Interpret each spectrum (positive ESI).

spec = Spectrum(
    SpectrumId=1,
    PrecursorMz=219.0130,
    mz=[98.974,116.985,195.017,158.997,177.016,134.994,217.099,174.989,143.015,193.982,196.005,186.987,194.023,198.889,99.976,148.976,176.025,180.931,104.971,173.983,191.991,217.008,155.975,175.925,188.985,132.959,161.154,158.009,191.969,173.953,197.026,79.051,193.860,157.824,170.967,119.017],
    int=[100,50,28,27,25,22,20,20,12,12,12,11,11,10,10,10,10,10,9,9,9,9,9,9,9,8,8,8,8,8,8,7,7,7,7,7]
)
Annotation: Losses from the precursor: CH4O to 186.987. Observed at 900 s.

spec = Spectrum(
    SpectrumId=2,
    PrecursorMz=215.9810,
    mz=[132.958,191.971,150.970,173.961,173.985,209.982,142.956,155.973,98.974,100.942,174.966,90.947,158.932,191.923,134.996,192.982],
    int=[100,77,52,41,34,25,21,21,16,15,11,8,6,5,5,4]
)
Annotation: Likely inorganic or metal-containing ion. Confidence 0.80. Observed at 900 s.

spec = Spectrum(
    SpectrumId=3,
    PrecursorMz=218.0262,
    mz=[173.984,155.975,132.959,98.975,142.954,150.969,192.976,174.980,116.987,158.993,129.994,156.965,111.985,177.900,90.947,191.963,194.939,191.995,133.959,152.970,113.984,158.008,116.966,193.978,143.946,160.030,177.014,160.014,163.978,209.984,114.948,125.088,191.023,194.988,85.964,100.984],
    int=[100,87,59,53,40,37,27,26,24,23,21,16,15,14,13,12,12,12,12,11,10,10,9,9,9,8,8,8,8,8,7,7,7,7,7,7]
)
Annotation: Likely inorganic or metal-containing ion. A better scan would help confirm this. Confidence 0.77. Observed at 898 s.

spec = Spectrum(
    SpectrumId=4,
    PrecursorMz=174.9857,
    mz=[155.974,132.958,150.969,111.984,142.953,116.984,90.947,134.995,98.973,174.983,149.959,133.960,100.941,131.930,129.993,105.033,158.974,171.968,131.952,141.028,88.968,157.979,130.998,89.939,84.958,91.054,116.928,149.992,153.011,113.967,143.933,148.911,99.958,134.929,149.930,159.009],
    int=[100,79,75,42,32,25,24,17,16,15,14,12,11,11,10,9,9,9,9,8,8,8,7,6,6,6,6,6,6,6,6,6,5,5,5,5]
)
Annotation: Likely inorganic or metal-containing ion. Confidence 0.80. Observed at 899 s.

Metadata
Acquired on: maXis
Sample metadata: run type: pooled QC
Data set: CalTech murine model autism study
Tags: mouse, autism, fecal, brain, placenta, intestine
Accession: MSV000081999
